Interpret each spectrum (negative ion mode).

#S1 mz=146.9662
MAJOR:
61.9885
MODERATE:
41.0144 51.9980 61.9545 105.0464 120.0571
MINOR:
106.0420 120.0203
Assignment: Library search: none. No confident formula. Eluted at 34 s. Energy setting: 77.

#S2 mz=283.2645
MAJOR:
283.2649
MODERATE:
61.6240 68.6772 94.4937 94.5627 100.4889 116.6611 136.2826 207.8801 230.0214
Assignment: Ion formula C18H35O2-; adduct and structure open. A better scan would help confirm this. Eluted at 30 s. Energy setting: 77.

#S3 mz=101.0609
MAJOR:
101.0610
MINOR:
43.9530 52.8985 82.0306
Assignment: Ion formula C5H9O2-; adduct and structure open. Eluted at 32 s. Energy setting: 77.

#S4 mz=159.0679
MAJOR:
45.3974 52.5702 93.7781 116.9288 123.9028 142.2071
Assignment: Ion formula C8H7N4-; adduct and structure open. A better scan would help confirm this. Much of the strong signal is not assigned to this ion. Eluted at 29 s. Energy setting: 77.

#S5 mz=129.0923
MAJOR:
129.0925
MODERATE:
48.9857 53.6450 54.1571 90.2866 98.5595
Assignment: Ion formula C7H13O2-; adduct and structure open. A better scan would help confirm this. Eluted at 33 s. Energy setting: 77.

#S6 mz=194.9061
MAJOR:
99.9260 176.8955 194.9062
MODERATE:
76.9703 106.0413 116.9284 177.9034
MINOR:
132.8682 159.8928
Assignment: Reads as inorganic or metal-containing ion. Estimated probability 0.80. Eluted at 29 s. Energy setting: 77.

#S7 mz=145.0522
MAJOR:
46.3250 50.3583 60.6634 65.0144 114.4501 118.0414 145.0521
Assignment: Ion formula C7H5N4-; adduct and structure open. Estimated probability 0.99. Eluted at 34 s. Energy setting: 77.
Peak formulas, by exact mass: 145.0521 C7H5N4- precursor | 118.0414 C6H4N3- | 65.0144 C3HN2-

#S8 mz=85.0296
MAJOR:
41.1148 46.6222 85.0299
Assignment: Best ion formula, uncertain: C4H5O2-. A better scan would help confirm this. Eluted at 31 s. Energy setting: 77.

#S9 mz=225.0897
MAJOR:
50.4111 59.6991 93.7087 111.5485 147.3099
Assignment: Ion formula C11H9N6-; adduct and structure open. A better scan would help confirm this. Much of the strong signal is not assigned to this ion. Eluted at 28 s. Energy setting: 77.

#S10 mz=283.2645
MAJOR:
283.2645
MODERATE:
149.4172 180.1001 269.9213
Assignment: Ion formula C18H35O2-; adduct and structure open. A better scan would help confirm this. Eluted at 34 s. Energy setting: 77.

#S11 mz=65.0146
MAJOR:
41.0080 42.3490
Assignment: Ion formula C3HN2-; adduct and structure open. May be an in-source fragment. Much of the strong signal is not assigned to this ion. Eluted at 27 s. Energy setting: 77.

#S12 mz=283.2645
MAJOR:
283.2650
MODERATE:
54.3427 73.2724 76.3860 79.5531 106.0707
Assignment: Ion formula C18H35O2-; adduct and structure open. A better scan would help confirm this. Eluted at 26 s. Energy setting: 77.

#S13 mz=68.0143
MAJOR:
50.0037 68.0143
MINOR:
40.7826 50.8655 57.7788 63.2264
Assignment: C3H2NO-; most likely C3H3NO as [M-H]-. No structure assigned. A better scan would help confirm this. Estimated probability 0.86. Eluted at 26 s. Energy setting: 77.
Peak formulas, by exact mass: 68.0143 C3H2NO- precursor | 50.0037 C3N-

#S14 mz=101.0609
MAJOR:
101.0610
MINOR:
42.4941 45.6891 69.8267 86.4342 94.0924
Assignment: Ion formula C5H9O2-; adduct and structure open. A better scan would help confirm this. Eluted at 35 s. Energy setting: 77.

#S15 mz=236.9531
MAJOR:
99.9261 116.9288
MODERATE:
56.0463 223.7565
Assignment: Reads as inorganic or metal-containing ion. Estimated probability 0.65. Eluted at 30 s. Energy setting: 77.

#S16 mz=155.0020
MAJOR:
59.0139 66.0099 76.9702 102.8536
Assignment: Best ion formula, uncertain: C3H7O5S-. Estimated probability 0.83. Eluted at 28 s. Energy setting: 77.
Peak formulas, by exact mass: 76.9702 CHO2S- | 59.0139 C2H3O2-

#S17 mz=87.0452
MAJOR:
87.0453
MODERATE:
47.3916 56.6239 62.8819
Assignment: Best ion formula, uncertain: C4H7O2-. A better scan would help confirm this. Eluted at 33 s. Energy setting: 77.

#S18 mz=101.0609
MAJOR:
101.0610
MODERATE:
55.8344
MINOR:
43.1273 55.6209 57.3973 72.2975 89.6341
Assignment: Ion formula C5H9O2-; adduct and structure open. A better scan would help confirm this. Eluted at 28 s. Energy setting: 77.

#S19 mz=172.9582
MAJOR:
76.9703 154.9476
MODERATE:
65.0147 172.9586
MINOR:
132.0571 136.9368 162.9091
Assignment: Best ion formula, uncertain: C2H5O5S2-. A better scan would help confirm this. Estimated probability 0.70. Eluted at 26 s. Energy setting: 77.
Peak formulas, by exact mass: 172.9586 C2H5O5S2- precursor | 154.9476 C2H3O4S2- | 136.9368 C2HO3S2- | 76.9703 CHO2S-

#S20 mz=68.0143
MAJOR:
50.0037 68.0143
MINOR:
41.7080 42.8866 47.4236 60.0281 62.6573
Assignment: C3H2NO-; most likely C3H3NO as [M-H]-. No structure assigned. A better scan would help confirm this. Estimated probability 0.85. Eluted at 30 s. Energy setting: 77.
Peak formulas, by exact mass: 68.0143 C3H2NO- precursor | 50.0037 C3N-

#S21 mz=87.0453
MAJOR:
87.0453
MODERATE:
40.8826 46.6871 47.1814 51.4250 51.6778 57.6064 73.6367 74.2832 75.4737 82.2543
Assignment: Best ion formula, uncertain: C4H7O2-. A better scan would help confirm this. Much of the strong signal is not assigned to this ion. Eluted at 28 s. Energy setting: 77.

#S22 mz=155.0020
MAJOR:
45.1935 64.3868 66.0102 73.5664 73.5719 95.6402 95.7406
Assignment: Best ion formula, uncertain: C3H7O5S-. A better scan would help confirm this. Eluted at 32 s. Energy setting: 77.

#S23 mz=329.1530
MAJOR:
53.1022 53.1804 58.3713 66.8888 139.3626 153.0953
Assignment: Best ion formula, uncertain: C17H26ClO4-. A better scan would help confirm this. Much of the strong signal is not assigned to this ion. Eluted at 35 s. Energy setting: 77.

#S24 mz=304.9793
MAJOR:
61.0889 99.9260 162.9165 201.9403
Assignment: Reads as inorganic or metal-containing ion. Estimated probability 0.65. Eluted at 35 s. Energy setting: 77.

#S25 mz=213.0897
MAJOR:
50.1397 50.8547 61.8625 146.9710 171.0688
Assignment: Ion formula C10H9N6-; adduct and structure open. A better scan would help confirm this. Much of the strong signal is not assigned to this ion. Eluted at 28 s. Energy setting: 77.

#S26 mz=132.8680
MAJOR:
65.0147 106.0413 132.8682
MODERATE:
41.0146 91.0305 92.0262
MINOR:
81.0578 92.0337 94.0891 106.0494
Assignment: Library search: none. No confident formula. The spectrum may be mixed. Eluted at 34 s. Energy setting: 77.

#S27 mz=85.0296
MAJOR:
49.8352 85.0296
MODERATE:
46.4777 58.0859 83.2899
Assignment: Ion formula C4H5O2-; adduct and structure open. A better scan would help confirm this. Eluted at 35 s. Energy setting: 77.

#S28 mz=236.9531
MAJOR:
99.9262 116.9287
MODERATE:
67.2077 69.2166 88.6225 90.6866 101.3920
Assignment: Reads as inorganic or metal-containing ion. A better scan would help confirm this. Estimated probability 0.78. Eluted at 26 s. Energy setting: 77.

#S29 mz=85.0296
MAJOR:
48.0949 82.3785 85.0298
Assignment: Ion formula C4H5O2-; adduct and structure open. A better scan would help confirm this. Eluted at 27 s. Energy setting: 77.

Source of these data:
Sample origin: Escherichia coli
MS platform: Thermo Orbitrap Exploris 240
Preparation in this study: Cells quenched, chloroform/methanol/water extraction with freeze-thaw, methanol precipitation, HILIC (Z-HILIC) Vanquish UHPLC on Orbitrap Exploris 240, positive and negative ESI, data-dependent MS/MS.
Strain: clinical isolate
Dose: 4x MIC
Material: bacterial cell pellet
Time: 4 h
Project: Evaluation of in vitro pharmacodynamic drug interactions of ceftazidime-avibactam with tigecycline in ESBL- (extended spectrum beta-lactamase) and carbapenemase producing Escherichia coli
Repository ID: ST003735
